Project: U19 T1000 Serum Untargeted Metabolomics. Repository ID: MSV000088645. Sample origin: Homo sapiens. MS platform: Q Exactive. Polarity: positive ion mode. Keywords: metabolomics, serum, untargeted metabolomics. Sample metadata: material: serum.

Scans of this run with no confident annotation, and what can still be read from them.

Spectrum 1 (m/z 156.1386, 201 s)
m=57.0704;h=136 C4H9+ loss of C5H9NO
m=70.0657;h=81 C4H8N+ loss of C5H10O
m=72.0811;h=1000 C4H10N+ loss of C5H8O
m=97.0077;h=123
m=98.0968;h=87 C6H12N+ loss of C3H6O
m=100.1124;h=41 C6H14N+ loss of C3H4O
m=106.9921;h=204
m=113.1076;h=262
m=114.0916;h=191 C6H12NO+ loss of C3H6
m=125.0029;h=267
m=156.1387;h=62 C9H18NO+ (precursor)
Annotation: Likely formula C9H17NO ([M+H]+, ion C9H18NO+).

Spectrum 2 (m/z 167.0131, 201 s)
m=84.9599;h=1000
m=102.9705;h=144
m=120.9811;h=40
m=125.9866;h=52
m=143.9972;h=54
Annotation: Reads as inorganic or metal-containing ion.

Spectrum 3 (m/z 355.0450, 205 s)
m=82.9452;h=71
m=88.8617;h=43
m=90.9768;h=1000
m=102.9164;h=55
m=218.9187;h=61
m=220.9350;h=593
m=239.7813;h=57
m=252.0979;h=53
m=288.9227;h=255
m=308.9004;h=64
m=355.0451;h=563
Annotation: Reads as inorganic or metal-containing ion.

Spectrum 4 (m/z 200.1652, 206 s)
m=67.0547;h=476 C5H7+
m=69.0704;h=330 C5H9+
m=71.0496;h=177 C4H7O+
m=81.0702;h=1000 C6H9+
m=85.0650;h=525 C5H9O+
m=86.0967;h=331
m=95.0857;h=711 C7H11+
m=115.9796;h=198
m=119.0859;h=147 C9H11+ loss of C2H11NO2
m=126.1280;h=195
m=128.1439;h=1000
m=128.9510;h=533
m=131.9746;h=478
m=135.9458;h=154
m=141.1390;h=158
m=146.9617;h=157
m=147.1173;h=460 C11H15+ loss of 2 H2O + NH3
m=158.9616;h=194
m=159.9696;h=148
m=165.1277;h=362 C11H17O+ loss of H2O + NH3
m=170.1780;h=267
m=184.0346;h=497
Annotation: The ion is C11H22NO2+. This scan alone may not settle the call.

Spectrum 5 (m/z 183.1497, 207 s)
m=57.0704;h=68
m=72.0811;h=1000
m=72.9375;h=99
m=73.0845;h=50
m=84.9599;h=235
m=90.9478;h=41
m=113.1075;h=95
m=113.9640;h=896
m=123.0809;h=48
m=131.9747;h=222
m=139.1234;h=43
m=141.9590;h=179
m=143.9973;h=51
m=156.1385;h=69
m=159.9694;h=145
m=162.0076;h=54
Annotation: Likely formula C10H18N2O ([M+H]+, ion C10H19N2O+). Some main peaks are unassigned, so the spectrum may be mixed.

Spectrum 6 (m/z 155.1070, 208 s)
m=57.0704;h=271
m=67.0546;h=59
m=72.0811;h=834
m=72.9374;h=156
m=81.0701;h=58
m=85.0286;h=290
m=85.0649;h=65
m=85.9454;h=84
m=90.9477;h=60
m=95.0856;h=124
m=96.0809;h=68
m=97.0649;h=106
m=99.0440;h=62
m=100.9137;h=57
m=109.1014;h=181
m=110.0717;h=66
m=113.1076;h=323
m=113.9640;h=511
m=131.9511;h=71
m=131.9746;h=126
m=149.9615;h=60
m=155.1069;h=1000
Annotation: Tentative composition C9H15O2+.

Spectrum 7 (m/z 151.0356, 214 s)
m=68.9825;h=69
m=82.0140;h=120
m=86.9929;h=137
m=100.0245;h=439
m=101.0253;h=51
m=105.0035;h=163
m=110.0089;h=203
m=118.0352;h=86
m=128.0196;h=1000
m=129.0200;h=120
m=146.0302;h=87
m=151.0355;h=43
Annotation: Reads as magnesium adduct ion (MgC5H7N2O2+).

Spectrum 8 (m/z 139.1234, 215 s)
m=56.9427;h=16
m=56.9654;h=101
m=70.0655;h=85 C4H8N+ loss of C4H7N
m=72.0811;h=32 C4H10N+ loss of C4H5N
m=72.9375;h=29
m=74.0968;h=190 C4H12N+ loss of C4H3N
m=81.0336;h=20
m=81.0702;h=16 C6H9+ loss of C2H6N2
m=96.0809;h=21 C6H10N+ loss of C2H5N
m=97.0649;h=25
m=97.0762;h=90 C5H9N2+ loss of C3H6
m=98.0966;h=102 C6H12N+ loss of C2H3N
m=111.0556;h=17
m=111.0918;h=50 C6H11N2+ loss of C2H4
m=111.9685;h=69
m=112.0998;h=42
m=112.9668;h=31
m=113.9639;h=41
m=116.9720;h=62
m=124.1124;h=17
m=129.9795;h=17
m=139.1234;h=1000 C8H15N2+ (precursor)
Annotation: Tentative composition C8H15N2+. This spectrum alone may not be enough to confirm it.
